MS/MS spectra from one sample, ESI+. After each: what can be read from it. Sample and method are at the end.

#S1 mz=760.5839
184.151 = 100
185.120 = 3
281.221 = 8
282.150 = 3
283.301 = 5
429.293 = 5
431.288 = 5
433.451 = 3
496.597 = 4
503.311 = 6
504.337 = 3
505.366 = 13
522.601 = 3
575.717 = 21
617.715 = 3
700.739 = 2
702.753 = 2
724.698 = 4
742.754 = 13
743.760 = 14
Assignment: Ion formula probably C42H83NO8P+. This scan alone may not settle the call. Some main peaks are unassigned, so the spectrum may be mixed. RT 35.6 min.

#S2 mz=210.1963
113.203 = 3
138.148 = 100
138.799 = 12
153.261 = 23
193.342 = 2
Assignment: Composition C12H24N3+; not identified further. This scan alone may not settle the call. Some main peaks are unassigned, so the spectrum may be mixed. RT 35.7 min.

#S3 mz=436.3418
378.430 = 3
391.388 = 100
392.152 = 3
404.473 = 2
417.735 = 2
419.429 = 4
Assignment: Ion formula probably C26H46NO4+. This scan alone may not settle the call. Some main peaks are unassigned, so the spectrum may be mixed. RT 35.8 min.

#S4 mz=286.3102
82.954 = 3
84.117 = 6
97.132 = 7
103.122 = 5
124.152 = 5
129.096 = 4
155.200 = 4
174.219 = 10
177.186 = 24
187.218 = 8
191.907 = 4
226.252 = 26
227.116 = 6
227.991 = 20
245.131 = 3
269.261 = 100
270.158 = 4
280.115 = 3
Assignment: Ion formula probably C18H40NO+. Some main peaks are unassigned, so the spectrum may be mixed. RT 35.6 min.

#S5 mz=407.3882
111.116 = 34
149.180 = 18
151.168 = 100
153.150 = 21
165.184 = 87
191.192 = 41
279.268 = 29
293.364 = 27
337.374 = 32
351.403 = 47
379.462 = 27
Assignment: Composition C27H51O2+; not identified further. This scan alone may not settle the call. Some main peaks are unassigned, so the spectrum may be mixed. RT 35.7 min.

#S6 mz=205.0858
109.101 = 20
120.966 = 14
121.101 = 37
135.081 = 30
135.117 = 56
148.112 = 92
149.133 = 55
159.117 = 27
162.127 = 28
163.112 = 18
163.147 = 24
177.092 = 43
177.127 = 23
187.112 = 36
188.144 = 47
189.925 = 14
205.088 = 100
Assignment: Ion formula probably C12H13O3+. This spectrum alone may not be enough to confirm it. RT 35.9 min.

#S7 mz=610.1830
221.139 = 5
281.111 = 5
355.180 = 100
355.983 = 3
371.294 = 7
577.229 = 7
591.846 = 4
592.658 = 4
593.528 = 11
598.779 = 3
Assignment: Likely siloxane background ion. This scan alone may not settle the call. RT 35.6 min.

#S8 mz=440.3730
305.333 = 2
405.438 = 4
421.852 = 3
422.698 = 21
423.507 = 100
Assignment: Ion formula probably C26H50NO4+. This scan alone may not settle the call. Some main peaks are unassigned, so the spectrum may be mixed. RT 35.7 min.

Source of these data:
Species: Homo sapiens
Instrument: LTQ Orbitrap Velos
Run details: method: lipidomics LC-MS/MS positive mode, HSS T3 column, LTQ Orbitrap Velos; material: primary human airway epithelial cells; treatment: mock infection; time: 48 h
Title: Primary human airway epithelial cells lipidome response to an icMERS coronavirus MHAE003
